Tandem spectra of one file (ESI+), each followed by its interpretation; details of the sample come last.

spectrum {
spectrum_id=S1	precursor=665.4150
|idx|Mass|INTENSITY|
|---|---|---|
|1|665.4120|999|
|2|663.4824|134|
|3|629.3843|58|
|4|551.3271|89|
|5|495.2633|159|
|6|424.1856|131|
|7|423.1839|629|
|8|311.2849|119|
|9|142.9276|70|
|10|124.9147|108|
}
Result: No confident match or formula. RT 7.7 min.

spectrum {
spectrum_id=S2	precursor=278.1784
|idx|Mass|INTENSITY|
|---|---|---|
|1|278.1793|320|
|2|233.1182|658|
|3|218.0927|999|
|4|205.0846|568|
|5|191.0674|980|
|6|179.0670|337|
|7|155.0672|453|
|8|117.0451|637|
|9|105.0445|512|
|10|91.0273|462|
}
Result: Unassigned. RT 4.6 min.

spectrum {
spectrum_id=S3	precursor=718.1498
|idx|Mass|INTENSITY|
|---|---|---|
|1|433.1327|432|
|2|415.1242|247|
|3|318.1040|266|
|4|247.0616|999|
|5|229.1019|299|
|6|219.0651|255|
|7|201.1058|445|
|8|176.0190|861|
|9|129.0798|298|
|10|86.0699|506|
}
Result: Unknown. RT 5.1 min.

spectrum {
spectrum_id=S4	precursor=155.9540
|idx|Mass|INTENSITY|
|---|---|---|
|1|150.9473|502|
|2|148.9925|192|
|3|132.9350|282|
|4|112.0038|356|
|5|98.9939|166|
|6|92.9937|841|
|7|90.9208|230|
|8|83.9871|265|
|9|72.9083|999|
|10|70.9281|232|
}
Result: Likely inorganic or metal-containing ion. Estimated probability 0.80. RT 10.0 min.

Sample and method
Acquired on: impact HD
Run details: run type: pooled QC
Project: Human Skin Microbiome Isolates
Tags: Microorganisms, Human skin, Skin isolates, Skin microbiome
